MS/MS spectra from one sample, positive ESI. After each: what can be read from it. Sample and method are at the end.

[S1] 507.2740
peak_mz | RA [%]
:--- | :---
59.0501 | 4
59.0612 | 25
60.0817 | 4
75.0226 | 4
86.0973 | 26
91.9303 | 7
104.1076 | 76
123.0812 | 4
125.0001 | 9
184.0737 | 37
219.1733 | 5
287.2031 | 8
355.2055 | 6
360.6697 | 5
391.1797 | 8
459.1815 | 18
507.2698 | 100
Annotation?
Small ions: 104.1076 C5H14NO+, 86.0973 C5H12N+, 60.0817 C3H10N+, 59.0612 C2H7N2+, 59.0501 C3H7O+. Formula: undetermined. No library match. Retention 4.1 min.

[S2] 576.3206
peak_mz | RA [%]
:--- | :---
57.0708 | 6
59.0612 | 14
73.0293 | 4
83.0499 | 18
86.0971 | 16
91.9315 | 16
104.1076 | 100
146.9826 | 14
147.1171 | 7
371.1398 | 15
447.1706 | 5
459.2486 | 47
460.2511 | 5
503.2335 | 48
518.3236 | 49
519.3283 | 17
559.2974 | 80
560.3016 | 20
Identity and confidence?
Neutral losses: NH3 to 559.2974. Small ions: 104.1076 C5H14NO+, 86.0971 C5H12N+, 59.0612 C2H7N2+, 57.0708 C4H9+. Formula: undetermined. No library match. Retention 4.1 min.

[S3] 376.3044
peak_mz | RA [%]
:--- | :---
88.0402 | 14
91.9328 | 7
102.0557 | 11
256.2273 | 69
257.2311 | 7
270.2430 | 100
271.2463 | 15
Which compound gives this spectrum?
Ion C20H42NO5+, likely [M+H]+ of C20H41NO5; structure open. Class: Carboxylic acids and derivatives. Retention 4.0 min.
Peak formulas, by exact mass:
- 270.2430 C16H32NO2+
- 256.2273 C15H30NO2+
- 102.0557 C4H8NO2+
- 88.0402 C3H6NO2+

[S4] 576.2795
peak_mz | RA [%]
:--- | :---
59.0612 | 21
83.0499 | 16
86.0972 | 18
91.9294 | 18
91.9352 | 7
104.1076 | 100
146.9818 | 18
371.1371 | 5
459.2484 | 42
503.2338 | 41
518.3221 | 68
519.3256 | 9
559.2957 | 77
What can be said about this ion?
Small ions: 104.1076 C5H14NO+, 86.0972 C5H12N+, 59.0612 C2H7N2+. Formula: undetermined. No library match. Retention 4.1 min.

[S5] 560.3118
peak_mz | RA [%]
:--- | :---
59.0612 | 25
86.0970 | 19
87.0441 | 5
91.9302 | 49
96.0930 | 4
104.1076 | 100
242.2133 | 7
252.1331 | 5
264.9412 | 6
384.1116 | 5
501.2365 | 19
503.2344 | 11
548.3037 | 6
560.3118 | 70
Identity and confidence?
A weak lead: LPC 18:1, C26H52NO7P, [M+K]+. A better scan would help confirm this. Retention 4.1 min.
Peak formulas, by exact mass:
- 560.3118 precursor
- 242.2133 C14H28NO2+
- 104.1076 C5H14NO+
- 87.0441 C4H7O2+
- 86.0970 C5H12N+

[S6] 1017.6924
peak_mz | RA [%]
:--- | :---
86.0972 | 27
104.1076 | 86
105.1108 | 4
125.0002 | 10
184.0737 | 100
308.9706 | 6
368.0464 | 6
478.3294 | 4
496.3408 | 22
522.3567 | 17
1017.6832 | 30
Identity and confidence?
Small ions: 104.1076 C5H14NO+, 86.0972 C5H12N+. Formula: undetermined. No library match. Retention 4.1 min.

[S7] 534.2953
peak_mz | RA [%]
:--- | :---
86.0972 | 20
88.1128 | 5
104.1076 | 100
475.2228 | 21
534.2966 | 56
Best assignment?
Likely the lipid LPC 16:0 (C24H50NO7P, [M+K]+). Retention 4.0 min.
Peak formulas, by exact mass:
- 534.2966 precursor
- 475.2228 C21H41KO7P+
- 104.1076 C5H14NO+
- 88.1128 C5H14N+
- 86.0972 C5H12N+

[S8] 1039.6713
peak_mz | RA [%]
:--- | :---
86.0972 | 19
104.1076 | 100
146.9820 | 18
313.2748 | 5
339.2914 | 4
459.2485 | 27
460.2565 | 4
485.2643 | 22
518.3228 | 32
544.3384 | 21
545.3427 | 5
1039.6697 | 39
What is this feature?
Small ions: 104.1076 C5H14NO+, 86.0972 C5H12N+. Formula: undetermined. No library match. Retention 4.1 min.

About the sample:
Source: Homo sapiens
Instrument: Q-Exactive
Preparation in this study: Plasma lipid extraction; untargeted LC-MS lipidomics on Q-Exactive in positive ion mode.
Method: positive mode LC-MS, Q-Exactive
Material: plasma
Clinical group: early-stage lung cancer
Study: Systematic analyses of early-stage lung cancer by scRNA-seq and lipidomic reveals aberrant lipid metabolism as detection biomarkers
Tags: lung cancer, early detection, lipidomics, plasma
